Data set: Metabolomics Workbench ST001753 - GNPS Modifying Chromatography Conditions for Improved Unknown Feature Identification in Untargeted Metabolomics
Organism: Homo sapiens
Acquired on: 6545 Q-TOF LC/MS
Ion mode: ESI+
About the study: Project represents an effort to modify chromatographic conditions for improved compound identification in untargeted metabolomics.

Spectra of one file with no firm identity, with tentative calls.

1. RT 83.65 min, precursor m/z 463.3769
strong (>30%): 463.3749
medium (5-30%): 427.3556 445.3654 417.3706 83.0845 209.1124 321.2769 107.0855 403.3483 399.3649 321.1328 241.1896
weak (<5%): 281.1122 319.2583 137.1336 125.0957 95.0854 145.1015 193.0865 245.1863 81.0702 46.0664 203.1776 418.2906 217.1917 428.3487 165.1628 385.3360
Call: Precursor loses H2O to 445.3654, 2 H2O to 427.3556, CH2O2 to 417.3706. Small ions: 125.0957 C8H13O+, 107.0855 C8H11+, 95.0854 C7H11+, 81.0702 C6H9+.

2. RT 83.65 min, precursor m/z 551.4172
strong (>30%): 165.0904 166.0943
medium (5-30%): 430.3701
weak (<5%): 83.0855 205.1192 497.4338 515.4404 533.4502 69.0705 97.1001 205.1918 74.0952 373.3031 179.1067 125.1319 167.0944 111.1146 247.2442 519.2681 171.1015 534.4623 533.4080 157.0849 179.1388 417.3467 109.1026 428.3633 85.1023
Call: Ranked ion formulas (unconfirmed): C30H55N4O5+ (score 0.10, explains 49%).

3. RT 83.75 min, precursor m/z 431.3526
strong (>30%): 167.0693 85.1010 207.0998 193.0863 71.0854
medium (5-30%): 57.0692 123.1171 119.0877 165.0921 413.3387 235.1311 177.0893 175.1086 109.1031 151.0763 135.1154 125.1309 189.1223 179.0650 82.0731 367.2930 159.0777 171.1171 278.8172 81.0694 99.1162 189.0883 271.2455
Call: Ion formula probably C28H47O3+.

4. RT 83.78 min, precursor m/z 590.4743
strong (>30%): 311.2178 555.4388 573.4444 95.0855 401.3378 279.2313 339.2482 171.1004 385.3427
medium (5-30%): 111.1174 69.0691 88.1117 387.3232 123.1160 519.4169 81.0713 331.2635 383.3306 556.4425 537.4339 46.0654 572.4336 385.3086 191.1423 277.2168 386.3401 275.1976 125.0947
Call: Small ions: 95.0855 C7H11+, 88.1117 C5H14N+, 46.0654 C2H8N+.

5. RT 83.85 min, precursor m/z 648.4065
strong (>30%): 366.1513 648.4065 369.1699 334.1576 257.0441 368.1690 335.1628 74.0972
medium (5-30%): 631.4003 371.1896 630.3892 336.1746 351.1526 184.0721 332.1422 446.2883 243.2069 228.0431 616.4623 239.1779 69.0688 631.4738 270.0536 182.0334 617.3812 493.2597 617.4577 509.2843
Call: Not annotated.

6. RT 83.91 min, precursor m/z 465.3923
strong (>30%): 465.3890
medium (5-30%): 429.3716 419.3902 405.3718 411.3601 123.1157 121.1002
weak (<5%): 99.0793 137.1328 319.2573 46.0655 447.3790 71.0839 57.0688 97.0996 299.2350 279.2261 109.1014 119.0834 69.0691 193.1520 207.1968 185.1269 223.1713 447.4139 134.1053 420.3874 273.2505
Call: Precursor loses 2 H2O to 429.3716, 3 H2O to 411.3601, C2H4O2 to 405.3718. Small ions: 109.1014 C8H13+, 46.0655 C2H8N+.

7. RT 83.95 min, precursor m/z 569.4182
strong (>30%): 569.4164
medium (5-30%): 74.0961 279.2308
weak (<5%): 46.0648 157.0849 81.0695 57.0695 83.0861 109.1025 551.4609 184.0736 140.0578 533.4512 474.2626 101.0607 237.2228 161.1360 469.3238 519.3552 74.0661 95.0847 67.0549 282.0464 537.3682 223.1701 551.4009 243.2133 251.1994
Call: Small ions: 81.0695 C6H9+, 74.0961 C4H12N+, 57.0695 C4H9+, 46.0648 C2H8N+.

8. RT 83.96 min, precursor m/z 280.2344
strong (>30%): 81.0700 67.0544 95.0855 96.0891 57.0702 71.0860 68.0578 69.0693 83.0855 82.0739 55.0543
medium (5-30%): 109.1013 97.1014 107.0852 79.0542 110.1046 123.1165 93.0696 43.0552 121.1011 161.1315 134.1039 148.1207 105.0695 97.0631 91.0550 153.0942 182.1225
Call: Small ions: 97.1014 C7H13+, 83.0855 C6H11+, 79.0542 C6H7+, 69.0693 C5H9+, 67.0544 C5H7+, 57.0702 C4H9+, 55.0543 C4H7+.

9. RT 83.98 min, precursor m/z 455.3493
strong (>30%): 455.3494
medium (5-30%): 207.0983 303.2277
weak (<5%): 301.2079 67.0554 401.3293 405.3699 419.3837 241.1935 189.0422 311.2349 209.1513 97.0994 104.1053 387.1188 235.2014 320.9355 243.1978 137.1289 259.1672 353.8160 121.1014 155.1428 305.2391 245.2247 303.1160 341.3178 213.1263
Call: Ion formula probably C28H48NaO3+.

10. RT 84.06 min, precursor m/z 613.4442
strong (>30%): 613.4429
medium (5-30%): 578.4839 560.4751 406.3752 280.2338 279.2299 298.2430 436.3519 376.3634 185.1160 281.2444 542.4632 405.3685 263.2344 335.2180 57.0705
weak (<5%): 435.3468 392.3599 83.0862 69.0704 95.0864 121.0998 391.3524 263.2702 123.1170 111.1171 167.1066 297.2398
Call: Small ions: 167.1066 C10H15O2+, 123.1170 C9H15+, 111.1171 C8H15+.

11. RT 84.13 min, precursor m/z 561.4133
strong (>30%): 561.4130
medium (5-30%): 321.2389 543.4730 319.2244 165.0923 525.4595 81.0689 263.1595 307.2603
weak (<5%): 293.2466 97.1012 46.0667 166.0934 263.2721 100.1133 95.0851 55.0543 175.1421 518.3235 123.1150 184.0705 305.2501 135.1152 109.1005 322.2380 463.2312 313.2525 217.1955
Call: Small ions: 97.1012 C7H13+, 95.0851 C7H11+, 55.0543 C4H7+.

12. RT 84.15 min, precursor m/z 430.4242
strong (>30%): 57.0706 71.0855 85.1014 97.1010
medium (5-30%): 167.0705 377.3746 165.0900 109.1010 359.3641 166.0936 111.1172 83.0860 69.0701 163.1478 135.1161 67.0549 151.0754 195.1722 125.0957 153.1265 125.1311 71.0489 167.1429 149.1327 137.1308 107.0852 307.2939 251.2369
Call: Small ions: 167.1429 C11H19O+, 167.0705 C9H11O3+, 163.1478 C12H19+, 151.0754 C9H11O2+, 149.1327 C11H17+, 125.0957 C8H13O+, 109.1010 C8H13+, 107.0852 C8H11+, 97.1010 C7H13+, 85.1014 C6H13+, 71.0855 C5H11+, 71.0489 C4H7O+, 69.0701 C5H9+.

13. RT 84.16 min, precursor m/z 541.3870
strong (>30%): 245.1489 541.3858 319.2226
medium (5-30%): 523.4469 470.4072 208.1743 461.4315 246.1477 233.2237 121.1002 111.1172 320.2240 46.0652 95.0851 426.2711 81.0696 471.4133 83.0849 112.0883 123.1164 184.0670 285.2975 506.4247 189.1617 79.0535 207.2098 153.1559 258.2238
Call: Small ions: 123.1164 C9H15+, 95.0851 C7H11+, 81.0696 C6H9+, 46.0652 C2H8N+.

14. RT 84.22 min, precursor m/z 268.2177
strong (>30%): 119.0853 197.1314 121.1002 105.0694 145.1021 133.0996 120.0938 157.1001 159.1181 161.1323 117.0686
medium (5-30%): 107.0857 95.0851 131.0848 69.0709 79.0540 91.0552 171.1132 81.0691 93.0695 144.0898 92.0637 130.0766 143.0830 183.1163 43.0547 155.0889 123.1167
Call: Not annotated.

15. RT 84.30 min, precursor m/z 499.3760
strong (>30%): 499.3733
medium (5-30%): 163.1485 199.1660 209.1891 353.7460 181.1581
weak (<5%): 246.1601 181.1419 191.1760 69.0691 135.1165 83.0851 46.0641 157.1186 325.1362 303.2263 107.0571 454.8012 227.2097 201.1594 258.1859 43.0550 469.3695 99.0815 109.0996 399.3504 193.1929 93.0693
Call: Ion formula probably C30H52NaO4+.
Candidates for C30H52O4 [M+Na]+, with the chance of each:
- Panaxatriol, CC1(C)CCCC(C)(C2CCC3(C)C2C(O)CC2C4(C)CCC(O)C(C)(C)C4C(O)CC23C)O1 34%
- other 66%
Fragment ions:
- m/z 43.0550 C3H7+
- m/z 69.0691 C5H9+
- m/z 83.0851 C6H11+
- m/z 93.0693 C7H9+
- m/z 135.1165 C10H15+
- m/z 163.1485 C12H19+
- m/z 181.1581 C12H21O+
- m/z 209.1891 C14H25O+
- m/z 246.1601 C16H22O2+•
- m/z 499.3733 C30H52NaO4+ (precursor)

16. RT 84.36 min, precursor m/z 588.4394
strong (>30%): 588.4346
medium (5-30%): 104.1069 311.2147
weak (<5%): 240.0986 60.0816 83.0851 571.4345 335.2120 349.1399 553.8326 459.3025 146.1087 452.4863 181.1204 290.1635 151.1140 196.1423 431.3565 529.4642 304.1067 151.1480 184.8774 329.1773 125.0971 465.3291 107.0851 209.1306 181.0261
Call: Small ions: 151.1480 C11H19+, 107.0851 C8H11+, 104.1069 C5H14NO+, 83.0851 C6H11+. Possible markers: 104.1069 (choline).

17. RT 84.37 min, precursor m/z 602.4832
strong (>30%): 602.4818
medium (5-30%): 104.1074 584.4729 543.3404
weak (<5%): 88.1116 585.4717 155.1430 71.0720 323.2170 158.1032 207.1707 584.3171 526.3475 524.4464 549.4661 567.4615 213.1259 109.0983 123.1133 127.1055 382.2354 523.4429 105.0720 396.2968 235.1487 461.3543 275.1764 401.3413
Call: Precursor loses H2O to 584.4729. Small ions: 155.1430 C10H19O+, 88.1116 C5H14N+.

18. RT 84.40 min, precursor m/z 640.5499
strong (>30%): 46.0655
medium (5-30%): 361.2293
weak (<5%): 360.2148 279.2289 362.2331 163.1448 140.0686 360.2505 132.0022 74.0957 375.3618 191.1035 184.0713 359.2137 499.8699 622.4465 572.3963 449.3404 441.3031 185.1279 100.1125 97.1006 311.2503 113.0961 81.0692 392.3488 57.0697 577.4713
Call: Small ions: 46.0655 C2H8N+. Ranked ion formulas (unconfirmed): C38H74NO6+ (score 0.21, explains 31%).

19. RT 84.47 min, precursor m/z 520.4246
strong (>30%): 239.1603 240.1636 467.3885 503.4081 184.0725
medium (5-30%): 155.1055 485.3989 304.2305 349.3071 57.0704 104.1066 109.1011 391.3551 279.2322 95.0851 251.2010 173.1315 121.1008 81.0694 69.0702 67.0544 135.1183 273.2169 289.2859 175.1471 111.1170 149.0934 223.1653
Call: Small ions: 121.1008 C9H13+, 111.1170 C8H15+, 109.1011 C8H13+, 104.1066 C5H14NO+, 95.0851 C7H11+, 81.0694 C6H9+, 69.0702 C5H9+, 67.0544 C5H7+.
